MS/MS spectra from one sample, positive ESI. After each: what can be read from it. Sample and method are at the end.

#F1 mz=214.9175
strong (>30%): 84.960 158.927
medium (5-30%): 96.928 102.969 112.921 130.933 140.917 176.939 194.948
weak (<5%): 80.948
Reads as inorganic or metal-containing ion. (p = 0.80). tR 0.2 min.

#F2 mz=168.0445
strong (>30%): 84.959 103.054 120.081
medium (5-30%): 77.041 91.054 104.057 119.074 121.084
Low-mass fragments fit 103.054 C8H7+, 91.054 C7H7+. tR 0.5 min.

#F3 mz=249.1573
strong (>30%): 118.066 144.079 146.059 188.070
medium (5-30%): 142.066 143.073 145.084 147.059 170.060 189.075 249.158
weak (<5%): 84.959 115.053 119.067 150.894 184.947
Composition C12H22N2NaO2+; not identified further. This ion alone may not settle the call. tR 1.6 min.

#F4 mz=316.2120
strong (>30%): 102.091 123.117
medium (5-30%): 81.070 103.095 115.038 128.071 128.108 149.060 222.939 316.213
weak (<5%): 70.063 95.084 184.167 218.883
Tentative composition C16H30NO5+. This spectrum alone may not be enough to confirm it. (p = 0.82). tR 2.9 min.
Fragment ions: m/z 81.070 C6H9+ | m/z 102.091 C5H12NO+ | m/z 123.117 C9H15+ | m/z 128.071 C6H10NO2+ | m/z 149.060 C9H9O2+ | m/z 316.213 C16H30NO5+ precursor

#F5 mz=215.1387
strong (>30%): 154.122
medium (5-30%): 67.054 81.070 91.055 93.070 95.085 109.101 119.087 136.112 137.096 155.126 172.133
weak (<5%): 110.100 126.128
Tentative composition C10H19N2O3+. (p = 0.63). tR 3.5 min.
Fragment ions: m/z 67.054 C5H7+ | m/z 81.070 C6H9+ | m/z 91.055 C7H7+ | m/z 93.070 C7H9+ | m/z 95.085 C7H11+ | m/z 109.101 C8H13+ | m/z 126.128 C8H16N+ | m/z 136.112 C9H14N+ | m/z 137.096 C9H13O+ | m/z 154.122 C9H16NO+ | m/z 172.133 C9H18NO2+
Structure candidates for C10H18N2O3 [M+H]+, most likely first: 2-[1-[(carbamoylamino)methyl]cyclohexyl]acetic acid, NC(=O)NCC1(CC(=O)O)CCCCC1 0.23 | other 0.77

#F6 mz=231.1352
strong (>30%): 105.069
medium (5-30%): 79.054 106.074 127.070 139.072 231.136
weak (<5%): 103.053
Tentatively 2-N-[(2-methylphenyl)methyl]-1,3,5-triazine-2,4,6-triamine, Cc1ccccc1CNc1nc(N)nc(N)n1 (C11H14N6, [M+H]+). (p = 0.51). tR 3.6 min.
Fragment ions: m/z 79.054 C6H7+ | m/z 231.136 C11H15N6+ precursor
Structure candidates for C11H14N6 [M+H]+, most likely first: 2-N-[(2-methylphenyl)methyl]-1,3,5-triazine-2,4,6-triamine, Cc1ccccc1CNc1nc(N)nc(N)n1 0.51 | 2-N-[(4-methylphenyl)methyl]-1,3,5-triazine-2,4,6-triamine, Cc1ccc(CNc2nc(N)nc(N)n2)cc1 0.04 | other 0.45

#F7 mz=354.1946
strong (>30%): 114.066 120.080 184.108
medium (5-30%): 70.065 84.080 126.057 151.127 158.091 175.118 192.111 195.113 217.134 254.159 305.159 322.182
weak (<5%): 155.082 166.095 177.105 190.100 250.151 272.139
Low-mass fragments fit 158.091 C6H12N3O2+, 120.080 C8H10N+, 114.066 C4H8N3O+, 84.080 C5H10N+, 70.065 C4H8N+. Often a marker: 120.080 (phenylalanine immonium); isomers are possible. Candidate ion formulas, none certain: C18H29ClN3O2+ (59% of fragment height). tR 3.7 min.

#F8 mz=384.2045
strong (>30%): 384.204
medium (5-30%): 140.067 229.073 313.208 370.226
Tentative composition C23H27N3NaO+. tR 4.1 min.

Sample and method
Sample origin: Homo sapiens
MS platform: maXis
Preparation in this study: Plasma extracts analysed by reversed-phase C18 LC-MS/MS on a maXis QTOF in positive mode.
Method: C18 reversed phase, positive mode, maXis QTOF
Material: blood plasma
Study: ONR - Human-Plasma - QTOF
Keywords: human, plasma
Repository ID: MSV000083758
